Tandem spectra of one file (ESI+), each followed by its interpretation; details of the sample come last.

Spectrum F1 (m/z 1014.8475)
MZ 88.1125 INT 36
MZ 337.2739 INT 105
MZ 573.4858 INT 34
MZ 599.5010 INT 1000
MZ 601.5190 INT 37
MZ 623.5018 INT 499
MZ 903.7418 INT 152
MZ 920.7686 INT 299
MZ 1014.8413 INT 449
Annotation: Best ion formula, uncertain: C66H112NO6+. RT = 10.1 min.
Peak assignments: 1014.8413 = precursor | 920.7686 = C59H102NO6+ loss of C7H10 | 903.7418 = C59H99O6+ | 623.5018 = C41H67O4+ | 599.5010 = C39H67O4+ | 337.2739 = C21H37O3+

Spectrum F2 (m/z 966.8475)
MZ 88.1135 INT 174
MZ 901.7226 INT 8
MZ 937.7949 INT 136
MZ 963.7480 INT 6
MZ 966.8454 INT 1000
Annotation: Best ion formula, uncertain: C62H112NO6+. This scan alone may not settle the call. RT = 10.1 min

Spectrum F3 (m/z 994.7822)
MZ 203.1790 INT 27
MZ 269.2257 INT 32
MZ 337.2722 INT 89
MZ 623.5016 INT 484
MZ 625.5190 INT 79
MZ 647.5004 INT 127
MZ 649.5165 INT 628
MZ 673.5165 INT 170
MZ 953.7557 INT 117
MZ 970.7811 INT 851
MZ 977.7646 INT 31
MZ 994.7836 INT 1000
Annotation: Ion formula C65H104NO6+; adduct and structure open. Class: Glycerolipids. RT = 10.1 min.
Peak assignments: 994.7836 = precursor | 953.7557 = C63H101O6+ loss of C2H3N | 673.5165 = C45H69O4+ | 649.5165 = C43H69O4+ | 647.5004 = C43H67O4+ | 625.5190 = C41H69O4+ | 623.5016 = C41H67O4+ | 337.2722 = C21H37O3+

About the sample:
Organism: Mus musculus
Material: plasma
Treatment: maternal control diet, no BPA
Time: 10 months
Dataset: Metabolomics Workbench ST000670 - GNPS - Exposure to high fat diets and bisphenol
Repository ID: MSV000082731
